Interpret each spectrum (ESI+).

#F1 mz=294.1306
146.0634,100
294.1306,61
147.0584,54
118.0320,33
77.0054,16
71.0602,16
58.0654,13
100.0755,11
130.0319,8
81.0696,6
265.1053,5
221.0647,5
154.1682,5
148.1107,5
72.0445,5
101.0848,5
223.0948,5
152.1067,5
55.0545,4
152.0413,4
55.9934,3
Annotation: Tentative composition C13H21NNaO5+. Another ion of the same compound would help confirm this. Some main peaks are unassigned, so the spectrum may be mixed. Elutes at 265 s.

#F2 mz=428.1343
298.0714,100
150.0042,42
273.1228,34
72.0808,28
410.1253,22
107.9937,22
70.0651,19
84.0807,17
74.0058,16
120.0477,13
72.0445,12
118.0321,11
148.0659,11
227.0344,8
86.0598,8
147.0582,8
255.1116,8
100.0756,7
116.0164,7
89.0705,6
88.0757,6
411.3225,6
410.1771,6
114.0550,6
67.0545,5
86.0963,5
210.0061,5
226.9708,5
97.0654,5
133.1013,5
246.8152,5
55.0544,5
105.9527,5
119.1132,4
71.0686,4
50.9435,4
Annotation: Fragments with one fitting formula: 133.1013 C10H13+, 114.0550 C5H8NO2+, 100.0756 C5H10NO+, 89.0705 C3H9N2O+, 88.0757 C4H10NO+, 86.0963 C5H12N+, 86.0598 C4H8NO+, 84.0807 C5H10N+, 72.0808 C4H10N+, 72.0445 C3H6NO+, 70.0651 C4H8N+, 67.0545 C5H7+. Often a marker: 84.0807 (lysine or pipecolate immonium), 70.0651 (proline immonium); isomers are possible. Ranked ion formulas (unconfirmed): C15H22N7O6S+, score 0.16. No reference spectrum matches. Elutes at 251 s.

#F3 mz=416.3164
416.3165,100 <precursor>
190.1226,44 <C12H16NO+>
162.0914,14 <C10H12NO+>
218.1544,8 <C14H20NO+>
118.0863,7 <C5H12NO2+>
204.1389,6 <C13H18NO+>
146.0962,6 <C10H12N+>
176.1074,5 <C11H14NO+>
129.0698,4 <C10H9+>
107.0856,4 <C8H11+>
137.0834,3
55.0545,3 <C4H7+>
164.0709,3 <C9H10NO2+>
93.0698,3 <C7H9+>
95.0854,3 <C7H11+>
81.0696,3 <C6H9+>
122.0602,2 <C7H8NO+>
109.1010,2 <C8H13+>
114.0657,2
121.1004,2
67.0544,2 <C5H7+>
118.0650,2 <C8H8N+>
109.0649,2 <C7H9O+>
291.7312,2
280.2597,2
117.0696,2
148.0686,2
174.0908,2
133.1015,2
Annotation: Tentative composition C26H42NO3+. A better scan would help confirm this. Elutes at 361 s.

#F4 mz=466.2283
87.0440,100 <C4H7O2+>
173.0808,12 <C8H13O4+>
105.0546,7 <C4H9O3+>
110.0710,7
Annotation: Likely formula C20H32O11 ([M+NH4]+, ion C20H36NO11+). Elutes at 301 s.
Ranked candidates for C20H32O11 [M+NH4]+: CC(O)CC(=O)OC(C)CC(=O)OC(C)CC(=O)OC(C)CC(=O)OC(C)CC(=O)O 0.46; other 0.54

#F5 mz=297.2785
69.0698,100 <C5H9+>
247.2414,73 <C18H31+ (CH6O2 lost)>
81.0698,67 <C6H9+>
97.1011,61 <C7H13+>
95.0854,59 <C7H11+>
83.0853,57 <C6H11+>
121.1011,55
55.0544,53 <C4H7+>
265.2524,52 <C18H33O+ (CH4O lost)>
135.1168,52 <C10H15+>
57.0701,50 <C4H9+>
107.0853,43 <C8H11+>
71.0854,38 <C5H11+>
97.0646,36 <C6H9O+>
67.0543,35 <C5H7+>
93.0698,34 <C7H9+>
149.1323,31 <C11H17+>
111.1167,30 <C8H15+>
79.0542,30 <C6H7+>
109.1012,27 <C8H13+>
85.1011,23 <C6H13+>
163.1482,21 <C12H19+>
123.1166,20 <C9H15+>
111.0804,17 <C7H11O+>
125.0959,14 <C8H13O+>
297.2802,12 <precursor>
139.1112,12 <C9H15O+>
177.1642,11
191.1788,11
195.1744,8 <C13H23O+>
100.0757,8
132.9627,8
209.1885,7
204.2121,7
61.9215,6
Annotation: Tentatively the lipid FA 18:1 methyl ester (C19H36O2, [M+H]+). Elutes at 517 s.

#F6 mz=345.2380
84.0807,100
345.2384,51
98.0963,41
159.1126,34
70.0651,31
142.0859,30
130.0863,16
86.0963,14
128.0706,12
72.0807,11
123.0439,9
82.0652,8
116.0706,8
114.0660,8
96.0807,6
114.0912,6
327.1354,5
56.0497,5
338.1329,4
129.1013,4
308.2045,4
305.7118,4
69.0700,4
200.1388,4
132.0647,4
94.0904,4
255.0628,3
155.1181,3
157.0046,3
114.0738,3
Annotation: Ranked ion formulas (unconfirmed): C17H33N2O5+, score 0.57. Top candidate: [M+H]+ of C17H32N2O5. Under C17H33N2O5+: assigned ions: 159.1126 C7H15N2O2+, 142.0859 C7H12NO2+, 130.0863 C6H12NO2+, 129.1013 C6H13N2O+, 128.0706 C6H10NO2+, 123.0439 C7H7O2+, 116.0706 C5H10NO2+, 114.0912 C6H12NO+, 98.0963 C6H12N+, 96.0807 C6H10N+, 86.0963 C5H12N+, 84.0807 C5H10N+, 82.0652 C5H8N+, 72.0807 C4H10N+, 70.0651 C4H8N+, 56.0497 C3H6N+. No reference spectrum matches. Elutes at 210 s.

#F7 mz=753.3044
126.0549,100 <C6H8NO2+>
138.0550,76 <C7H8NO2+>
210.0761,57 <C10H12NO4+>
168.0658,56 <C8H10NO3+>
150.0551,50 <C8H8NO2+>
84.0442,45 <C4H6NO+>
109.0284,43 <C6H5O2+>
204.0870,35 <C8H14NO5+>
108.0443,32 <C6H6NO+>
81.0333,27 <C5H5O+>
291.1188,22 <C11H19N2O7+>
144.0656,19 <C6H10NO3+>
84.0807,16 <C5H10N+>
98.0599,16 <C5H8NO+>
228.0859,15 <C10H14NO5+>
148.0602,14 <C5H10NO4+>
186.0756,13 <C8H12NO4+>
96.0443,13 <C5H6NO+>
70.0652,12 <C4H8N+>
53.0388,11 <C4H5+>
354.1161,10
116.0706,10 <C5H10NO2+>
122.0601,10 <C7H8NO+>
80.0495,8 <C5H6N+>
348.9003,8
663.4185,8
60.0445,7 <C2H6NO+>
294.0988,7
140.0708,7 <C7H10NO2+>
314.1224,6 <C14H20NO7+>
86.0964,6 <C5H12N+>
68.0494,6 <C4H6N+>
161.9510,6
63.9150,6
74.0759,4
Annotation: Tentative composition C30H49N4O18+. Elutes at 207 s.

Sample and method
Species: Mus musculus
Instrument: Q Exactive
Preparation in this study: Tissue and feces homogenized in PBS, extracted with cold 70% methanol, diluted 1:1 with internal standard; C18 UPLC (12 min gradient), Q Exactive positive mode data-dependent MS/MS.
Material: feces
Extract: 70% methanol
Genotype: Baat knockout
Study: BAAT knockout mouse metabolome
